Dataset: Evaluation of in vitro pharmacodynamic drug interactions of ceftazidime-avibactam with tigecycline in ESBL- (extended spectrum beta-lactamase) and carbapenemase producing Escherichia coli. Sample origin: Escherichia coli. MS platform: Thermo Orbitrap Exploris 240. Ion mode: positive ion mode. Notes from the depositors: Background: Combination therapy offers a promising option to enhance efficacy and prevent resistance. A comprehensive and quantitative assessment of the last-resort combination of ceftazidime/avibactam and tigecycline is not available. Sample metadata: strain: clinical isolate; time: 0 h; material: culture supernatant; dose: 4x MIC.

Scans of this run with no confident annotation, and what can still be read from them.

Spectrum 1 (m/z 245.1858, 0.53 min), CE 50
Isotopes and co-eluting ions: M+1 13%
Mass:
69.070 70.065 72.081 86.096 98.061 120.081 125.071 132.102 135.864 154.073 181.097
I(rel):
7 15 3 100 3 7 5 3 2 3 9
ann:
[C5H9+] [C4H8N+] - [C5H12N+] - [C8H10N+] [C6H9N2O+] - - - -
Interpretation: Tentatively H-Leu-Ile-OH, CCC(C)C(NC(=O)C(N)CC(C)C)C(=O)O or a related isomer (C12H24N2O3, [M+H]+). Confidence 0.57.

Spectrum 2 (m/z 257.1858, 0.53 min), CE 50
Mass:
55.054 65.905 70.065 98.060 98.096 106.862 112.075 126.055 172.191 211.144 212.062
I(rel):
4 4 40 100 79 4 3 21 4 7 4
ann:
[C4H7+] - [C4H8N+] [C5H8NO+] [C6H12N+] - - [C6H8NO2+] - [C11H19N2O2+ loss of C2H6O] -
Interpretation: Ion formula probably C13H25N2O3+. Confidence 0.83. The spectrum may be mixed.

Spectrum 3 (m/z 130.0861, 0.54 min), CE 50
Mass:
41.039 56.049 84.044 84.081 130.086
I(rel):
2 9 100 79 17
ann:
- [C3H6N+ loss of C3H6O2] [C4H6NO+ loss of C2H6O] [C5H10N+ loss of CH2O2] [C6H12NO2+ (precursor)]
Interpretation: Tentatively Pipecolic acid, O=C(O)C1CCCCN1 (C6H11NO2, [M+H]+). Confidence 0.70. The spectrum may be mixed.
Ranked candidates for C6H11NO2 [M+H]+: Pipecolic acid, O=C(O)C1CCCCN1, p=0.70 | not listed, p=0.30

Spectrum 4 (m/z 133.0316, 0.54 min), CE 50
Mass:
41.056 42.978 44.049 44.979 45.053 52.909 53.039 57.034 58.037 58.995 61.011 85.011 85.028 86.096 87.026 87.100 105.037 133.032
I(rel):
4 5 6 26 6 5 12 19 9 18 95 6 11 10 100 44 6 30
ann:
- - - [CHS+ loss of C4H8O2] - - [C4H5+ loss of CH4O2S] [C3H5O+ loss of C2H4OS] - [C2H3S+ loss of C3H6O2] [C2H5S+ loss of C3H4O2] [C4H5S+ loss of CH4O2] [C4H5O2+ loss of CH4S] - [C4H7S+ loss of CH2O2] - [C4H9OS+ loss of CO] [C5H9O2S+ (precursor)]
Interpretation: C5H9O2S+; most likely C5H8O2S as [M+H]+. No structure assigned. Confidence 0.72. The spectrum may be mixed.
Ranked candidates for C5H8O2S [M+H]+: 3-methylsulfanyloxolan-2-one, CSC1CCOC1=O, p=0.19 | not listed, p=0.81

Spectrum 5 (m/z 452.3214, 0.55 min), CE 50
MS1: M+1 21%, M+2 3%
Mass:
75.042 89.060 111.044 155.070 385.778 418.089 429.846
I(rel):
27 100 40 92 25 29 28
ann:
- [C4H9O2+] [C6H7O2+] [C8H11O3+] - - -
Interpretation: [M+NH4]+ of C22H42O8; probably Bis[2-(2-butoxyethoxy)ethyl] hexandioate, CCCCOCCOCCOC(=O)CCCCC(=O)OCCOCCOCCCC or a near isomer. Confidence 0.83.
Ranked candidates for C22H42O8 [M+NH4]+: Bis[2-(2-butoxyethoxy)ethyl] hexandioate, CCCCOCCOCCOC(=O)CCCCC(=O)OCCOCCOCCCC, p=0.34 | bis[2-[2-(2-methylpropoxy)ethoxy]ethyl] hexanedioate, CC(C)COCCOCCOC(=O)CCCCC(=O)OCCOCCOCC(C)C, p=0.04 | not listed, p=0.62

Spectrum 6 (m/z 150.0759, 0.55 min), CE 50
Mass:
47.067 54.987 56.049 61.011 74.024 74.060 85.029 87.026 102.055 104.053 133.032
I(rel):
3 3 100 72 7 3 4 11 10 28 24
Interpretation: C5H12NO4+; most likely C5H11NO4 as [M+H]+. No structure assigned. Much of the strong signal is not assigned to this ion. The spectrum may be mixed.

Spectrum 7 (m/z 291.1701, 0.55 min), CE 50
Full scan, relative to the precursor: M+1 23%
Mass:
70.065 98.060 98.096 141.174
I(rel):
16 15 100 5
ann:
[C4H8N+] [C5H8NO+] [C6H12N+] -
Interpretation: Tentatively ethyl piperidinoacetylaminobenzoate, CCOC(=O)c1ccc(NC(=O)CN2CCCCC2)cc1 or a related isomer (C16H22N2O3, [M+H]+). Class: Benzene and substituted derivatives. Confidence 0.52.
Ranked candidates for C16H22N2O3 [M+H]+: ethyl piperidinoacetylaminobenzoate, CCOC(=O)c1ccc(NC(=O)CN2CCCCC2)cc1, p=0.38 | CN1CCCCC1C(=O)NC(Cc1ccccc1)C(=O)O, p=0.05 | not listed, p=0.57

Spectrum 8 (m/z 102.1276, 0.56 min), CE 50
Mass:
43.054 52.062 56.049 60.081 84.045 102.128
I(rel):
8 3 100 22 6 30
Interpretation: C6H16N+; most likely C6H15N as [M+H]+. No structure assigned. The spectrum may be mixed.

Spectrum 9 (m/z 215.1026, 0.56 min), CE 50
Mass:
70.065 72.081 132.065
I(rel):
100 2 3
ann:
[C4H8N+] - -
Interpretation: C9H15N2O4+; most likely C9H14N2O4 as [M+H]+. No structure assigned. Class: Carboxylic acids and derivatives. Confidence 0.88. The spectrum may be mixed.

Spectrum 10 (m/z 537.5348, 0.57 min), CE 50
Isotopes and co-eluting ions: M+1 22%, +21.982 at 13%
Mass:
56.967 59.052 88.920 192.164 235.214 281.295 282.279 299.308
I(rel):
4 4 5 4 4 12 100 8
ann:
- - - - - [C18H37N2+] [C18H36NO+] -
Interpretation: Tentatively N-[2-(hexadecanoylamino)ethyl]hexadecanamide, CCCCCCCCCCCCCCCC(=O)NCCNC(=O)CCCCCCCCCCCCCCC or a related isomer (C34H68N2O2, [M+H]+). Confidence 0.51.
Ranked candidates for C34H68N2O2 [M+H]+: N-[2-(hexadecanoylamino)ethyl]hexadecanamide, CCCCCCCCCCCCCCCC(=O)NCCNC(=O)CCCCCCCCCCCCCCC, p=0.42 | 2-hexyl-N-[2-(2-hexyldecanoylamino)ethyl]decanamide, CCCCCCCCC(CCCCCC)C(=O)NCCNC(=O)C(CCCCCC)CCCCCCCC, p=0.04 | not listed, p=0.54

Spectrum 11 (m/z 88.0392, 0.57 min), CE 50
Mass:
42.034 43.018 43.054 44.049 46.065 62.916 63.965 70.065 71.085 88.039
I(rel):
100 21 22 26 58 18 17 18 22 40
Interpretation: C3H6NO2+; most likely C3H5NO2 as [M+H]+. No structure assigned. The spectrum may be mixed.

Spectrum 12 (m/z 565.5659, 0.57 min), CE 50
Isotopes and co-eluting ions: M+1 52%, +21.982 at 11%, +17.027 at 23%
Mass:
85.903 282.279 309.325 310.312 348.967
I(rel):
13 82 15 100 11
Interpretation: The ion is C36H73N2O2+.

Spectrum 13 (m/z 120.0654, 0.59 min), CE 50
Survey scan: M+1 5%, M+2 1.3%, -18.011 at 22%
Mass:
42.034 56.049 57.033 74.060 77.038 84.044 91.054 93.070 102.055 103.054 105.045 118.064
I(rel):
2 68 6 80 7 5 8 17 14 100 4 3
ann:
- [C3H6N+ loss of CH2O2 + H2O] [C3H5O+ loss of CH5NO2] [C3H8NO+ loss of CH2O2] - [C4H6NO+ loss of 2 H2O] - - [C4H8NO2+ loss of H2O] - - -
Interpretation: The ion is C4H10NO3+. Confidence 1.00.

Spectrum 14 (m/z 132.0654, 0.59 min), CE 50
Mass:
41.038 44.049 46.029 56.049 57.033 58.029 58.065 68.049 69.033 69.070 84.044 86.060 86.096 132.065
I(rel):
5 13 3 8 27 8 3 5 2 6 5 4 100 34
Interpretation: The ion is C5H10NO3+. Much of the strong signal is not assigned to this ion. The spectrum may be mixed.

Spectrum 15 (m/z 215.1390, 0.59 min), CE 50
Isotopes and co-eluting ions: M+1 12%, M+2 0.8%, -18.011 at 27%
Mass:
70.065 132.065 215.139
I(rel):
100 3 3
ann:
[C4H8N+] - [C10H19N2O3+ (precursor)]
Interpretation: [M+H]+ of C10H18N2O3; probably H-Pro-Val-OH, CC(C)C(NC(=O)C1CCCN1)C(=O)O or a near isomer. Confidence 0.78.
Ranked candidates for C10H18N2O3 [M+H]+: H-Pro-Val-OH, CC(C)C(NC(=O)C1CCCN1)C(=O)O, p=0.78 | not listed, p=0.22

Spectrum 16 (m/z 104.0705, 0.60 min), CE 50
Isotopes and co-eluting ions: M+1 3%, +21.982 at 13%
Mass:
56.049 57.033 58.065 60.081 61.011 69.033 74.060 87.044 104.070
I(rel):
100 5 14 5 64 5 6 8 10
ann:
[C3H6N+ loss of CH4O2] [C3H5O+ loss of CH5NO] [C3H8N+ loss of CH2O2] [C3H10N+ loss of CO2] - [C4H5O+ loss of H2O + NH3] [C3H8NO+ loss of CH2O] [C4H7O2+ loss of NH3] [C4H10NO2+ (precursor)]
Interpretation: C4H10NO2+; most likely C4H9NO2 as [M+H]+. No structure assigned. Confidence 0.86.
Ranked candidates for C4H9NO2 [M+H]+: (3-aminooxetan-3-yl)methanol, NC1(CO)COC1, p=0.11 | not listed, p=0.89
